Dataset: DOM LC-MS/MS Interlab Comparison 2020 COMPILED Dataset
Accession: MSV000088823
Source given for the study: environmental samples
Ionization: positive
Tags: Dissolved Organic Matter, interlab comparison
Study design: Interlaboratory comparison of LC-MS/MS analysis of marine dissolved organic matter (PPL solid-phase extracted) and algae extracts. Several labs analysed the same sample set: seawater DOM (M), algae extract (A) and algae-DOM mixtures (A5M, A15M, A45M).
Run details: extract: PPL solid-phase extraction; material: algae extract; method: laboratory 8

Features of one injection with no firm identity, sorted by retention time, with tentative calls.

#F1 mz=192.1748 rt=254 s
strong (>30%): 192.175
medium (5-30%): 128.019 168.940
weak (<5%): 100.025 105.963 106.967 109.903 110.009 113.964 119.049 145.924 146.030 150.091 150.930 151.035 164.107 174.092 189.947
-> Formula: undetermined. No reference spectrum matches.

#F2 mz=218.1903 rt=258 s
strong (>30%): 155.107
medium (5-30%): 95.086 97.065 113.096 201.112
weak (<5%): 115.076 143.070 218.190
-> By mass alone: 95.086 C7H11+. Formula: undetermined. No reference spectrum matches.

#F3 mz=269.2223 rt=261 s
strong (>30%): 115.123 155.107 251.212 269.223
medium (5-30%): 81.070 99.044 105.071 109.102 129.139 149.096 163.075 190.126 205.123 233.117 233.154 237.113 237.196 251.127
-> Best ion formula, uncertain: C15H29N2O2+.
Fragment ions: 81.070: C6H9+ (C9H20N2O2 lost); 99.044: C5H7O2+ (C10H22N2 lost); 105.071: C8H9+ (C7H20N2O2 lost); 109.102: C8H13+ (C7H16N2O2 lost); 115.123: C6H15N2+ (C9H14O2 lost); 129.139: C7H17N2+ (C8H12O2 lost); 155.107: C9H15O2+ (C6H14N2 lost); 237.196: C14H25N2O+ (CH4O lost); 251.212: C15H27N2O+ (H2O lost); 269.223: C15H29N2O2+ (precursor)

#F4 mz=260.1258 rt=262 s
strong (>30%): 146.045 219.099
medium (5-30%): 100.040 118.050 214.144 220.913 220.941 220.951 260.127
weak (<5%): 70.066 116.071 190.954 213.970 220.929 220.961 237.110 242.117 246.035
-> Ion C13H19NNaO3+, likely [M+Na]+ of C13H19NO3; structure open. Another ion of the same compound would help confirm this.
Fragment ions: 100.040: C4H6NO2+ (C9H13NaO lost); 118.050: C4H8NO3+ (C9H11Na lost); 219.099: C11H16NaO3+ (C2H3N lost); 260.127: C13H19NNaO3+ (precursor)

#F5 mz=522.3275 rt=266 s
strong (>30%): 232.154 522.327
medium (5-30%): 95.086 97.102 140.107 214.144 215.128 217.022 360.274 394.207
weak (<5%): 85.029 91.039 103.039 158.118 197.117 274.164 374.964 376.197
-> Ion C25H48NO10+, likely [M+H]+ of C25H47NO10; structure open. Likely class: Fatty Acyls.
Fragment ions: 91.039: C3H7O3+; 95.086: C7H11+; 97.102: C7H13+; 140.107: C8H14NO+; 214.144: C11H20NO3+; 215.128: C11H19O4+; 217.022: C7H7NO7+•; 232.154: C11H22NO4+; 360.274: C19H38NO5+ (C6H10O5 lost); 394.207: C17H32NO9+ (C8H16O lost); 522.327: C25H48NO10+ (precursor)

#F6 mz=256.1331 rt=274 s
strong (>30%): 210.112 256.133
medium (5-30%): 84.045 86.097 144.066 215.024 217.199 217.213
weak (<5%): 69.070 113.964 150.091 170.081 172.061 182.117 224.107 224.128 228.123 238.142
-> Best ion formula, uncertain: C16H18NO2+. Another ion of the same compound would help confirm this.

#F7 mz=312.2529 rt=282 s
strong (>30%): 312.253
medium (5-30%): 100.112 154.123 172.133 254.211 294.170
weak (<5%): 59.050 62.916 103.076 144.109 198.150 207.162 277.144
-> Best ion formula, uncertain: C18H34NO3+.
Fragment ions: 59.050: C3H7O+; 100.112: C6H14N+; 103.076: C5H11O2+; 154.123: C9H16NO+ (C9H18O2 lost); 172.133: C9H18NO2+ (C9H16O lost); 198.150: C11H20NO2+ (C7H14O lost); 207.162: C13H21NO+•; 254.211: C15H28NO2+ (C3H6O lost); 312.253: C18H34NO3+ (precursor)

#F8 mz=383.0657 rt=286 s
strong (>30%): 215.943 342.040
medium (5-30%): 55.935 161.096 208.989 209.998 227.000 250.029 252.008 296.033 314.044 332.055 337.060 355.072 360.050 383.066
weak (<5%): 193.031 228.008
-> Losses from the precursor: CO to 355.072. By mass alone: 161.096 C11H13O+. Formula: undetermined. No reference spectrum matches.

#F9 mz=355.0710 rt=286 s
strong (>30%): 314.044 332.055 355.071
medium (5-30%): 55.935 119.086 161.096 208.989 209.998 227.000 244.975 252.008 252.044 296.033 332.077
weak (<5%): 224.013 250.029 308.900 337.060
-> Likely iron adduct ion: FeC14H21NO6+.

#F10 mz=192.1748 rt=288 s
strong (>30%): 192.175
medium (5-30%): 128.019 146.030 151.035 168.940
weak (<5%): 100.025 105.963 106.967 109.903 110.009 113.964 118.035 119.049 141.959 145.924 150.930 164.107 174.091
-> Formula: undetermined. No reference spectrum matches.

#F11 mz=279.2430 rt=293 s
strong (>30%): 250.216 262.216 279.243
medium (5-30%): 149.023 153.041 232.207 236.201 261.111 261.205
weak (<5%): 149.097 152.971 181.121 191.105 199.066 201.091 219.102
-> Losses from the precursor: NH3 to 262.216. By mass alone: 149.097 C10H13O+. Formula: undetermined. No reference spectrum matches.

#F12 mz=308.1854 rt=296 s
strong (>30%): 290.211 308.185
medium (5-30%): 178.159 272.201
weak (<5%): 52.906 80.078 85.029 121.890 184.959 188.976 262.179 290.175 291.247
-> Best ion formula, uncertain: C17H26NO4+.

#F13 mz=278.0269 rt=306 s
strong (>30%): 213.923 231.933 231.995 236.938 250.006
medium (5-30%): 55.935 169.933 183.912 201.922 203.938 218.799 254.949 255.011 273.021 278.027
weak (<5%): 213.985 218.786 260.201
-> Reads as inorganic or metal-containing ion.

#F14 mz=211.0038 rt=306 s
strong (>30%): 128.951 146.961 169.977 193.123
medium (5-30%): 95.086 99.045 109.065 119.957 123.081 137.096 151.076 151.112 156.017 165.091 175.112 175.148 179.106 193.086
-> Likely iron adduct ion: FeC6H9N3O2+.

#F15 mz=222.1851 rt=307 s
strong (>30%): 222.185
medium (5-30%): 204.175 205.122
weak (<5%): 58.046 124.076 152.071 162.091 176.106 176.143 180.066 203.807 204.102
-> Ion C14H24NO+, likely [M+H]+ of C14H23NO; structure open.
Fragment ions: 124.076: C7H10NO+ (C7H14 lost); 176.143: C12H18N+ (C2H6O lost); 204.175: C14H22N+ (H2O lost); 222.185: C14H24NO+ (precursor)

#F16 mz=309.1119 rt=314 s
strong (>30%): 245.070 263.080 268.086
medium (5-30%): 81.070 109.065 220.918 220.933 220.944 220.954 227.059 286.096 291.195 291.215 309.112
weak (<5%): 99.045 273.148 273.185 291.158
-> By mass alone: 109.065 C7H9O+, 81.070 C6H9+. Formula: undetermined. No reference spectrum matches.

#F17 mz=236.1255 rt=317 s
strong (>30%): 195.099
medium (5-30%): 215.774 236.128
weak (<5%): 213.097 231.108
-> Best ion formula, uncertain: C11H19NNaO3+.
Fragment ions: 195.099: C9H16NaO3+ (C2H3N lost); 236.128: C11H19NNaO3+ (precursor)

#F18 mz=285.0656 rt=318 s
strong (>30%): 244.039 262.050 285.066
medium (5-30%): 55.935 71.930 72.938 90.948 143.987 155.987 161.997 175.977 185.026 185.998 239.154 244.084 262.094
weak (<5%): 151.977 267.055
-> Likely iron adduct ion: FeC11H19NO4+.

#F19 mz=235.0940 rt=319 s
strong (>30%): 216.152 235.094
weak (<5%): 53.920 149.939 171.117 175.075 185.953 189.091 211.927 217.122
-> The ion is C11H16NaO4+. Another ion of the same compound would help confirm this.

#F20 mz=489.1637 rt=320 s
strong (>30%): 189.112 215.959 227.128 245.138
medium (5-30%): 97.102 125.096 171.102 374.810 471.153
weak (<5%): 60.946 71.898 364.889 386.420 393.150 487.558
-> Best ion formula, uncertain: C18H33O13S+. Another ion of the same compound would help confirm this.
Fragment ions: 97.102: C7H13+; 125.096: C8H13O+; 171.102: C9H15O3+; 189.112: C9H17O4+; 227.128: C12H19O4+; 245.138: C12H21O5+; 471.153: C18H31O12S+ (H2O lost)

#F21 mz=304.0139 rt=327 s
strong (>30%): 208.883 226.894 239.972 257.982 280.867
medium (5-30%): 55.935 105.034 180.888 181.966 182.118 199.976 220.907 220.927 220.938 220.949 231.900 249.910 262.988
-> Reads as inorganic or metal-containing ion.

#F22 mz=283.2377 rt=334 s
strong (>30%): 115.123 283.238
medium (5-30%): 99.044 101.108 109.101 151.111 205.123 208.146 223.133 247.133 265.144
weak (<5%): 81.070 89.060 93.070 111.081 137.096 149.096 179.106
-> Best ion formula, uncertain: C16H31N2O2+. Another ion of the same compound would help confirm this.
Fragment ions: 99.044: C5H7O2+ (C11H24N2 lost); 101.108: C5H13N2+ (C11H18O2 lost); 109.101: C8H13+ (C8H18N2O2 lost); 115.123: C6H15N2+ (C10H16O2 lost); 137.096: C9H13O+ (C7H18N2O lost); 151.111: C10H15O+ (C6H16N2O lost); 283.238: C16H31N2O2+ (precursor)

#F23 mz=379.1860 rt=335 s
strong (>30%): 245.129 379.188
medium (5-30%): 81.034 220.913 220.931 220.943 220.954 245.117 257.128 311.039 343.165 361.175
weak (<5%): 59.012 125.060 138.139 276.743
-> Ion C19H27N2O6+, likely [M+H]+ of C19H26N2O6; structure open.
Fragment ions: 81.034: C5H5O+; 125.060: C7H9O2+; 245.117: C15H17O3+ (C4H10N2O3 lost); 245.129: C14H17N2O2+ (C5H10O4 lost); 257.128: C15H17N2O2+ (C4H10O4 lost); 343.165: C19H23N2O4+ (2 H2O lost); 361.175: C19H25N2O5+ (H2O lost); 379.188: C19H27N2O6+ (precursor)
Ranked candidates for C19H26N2O6 [M+H]+: Cc1cc2c3c(c1C)C(C)CCn3c(=O)c(=O)n2CC(O)C(O)C(O)CO (0.31); not listed (0.69)

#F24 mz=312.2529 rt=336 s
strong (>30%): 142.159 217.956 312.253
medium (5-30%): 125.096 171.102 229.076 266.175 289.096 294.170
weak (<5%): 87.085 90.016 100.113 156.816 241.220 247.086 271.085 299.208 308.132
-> Best ion formula, uncertain: C18H34NO3+.
Fragment ions: 125.096: C8H13O+ (C10H21NO2 lost); 142.159: C9H20N+ (C9H14O3 lost); 171.102: C9H15O3+ (C9H19N lost); 312.253: C18H34NO3+ (precursor)

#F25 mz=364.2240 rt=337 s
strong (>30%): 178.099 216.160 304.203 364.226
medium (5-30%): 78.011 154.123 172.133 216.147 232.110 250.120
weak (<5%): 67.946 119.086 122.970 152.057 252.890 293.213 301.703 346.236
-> Losses from the precursor: C2H4O2 to 304.203. By mass alone: 172.133 C9H18NO2+, 154.123 C9H16NO+. Ranked ion formulas (unconfirmed): C17H35NO5P+ 0.15. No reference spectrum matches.
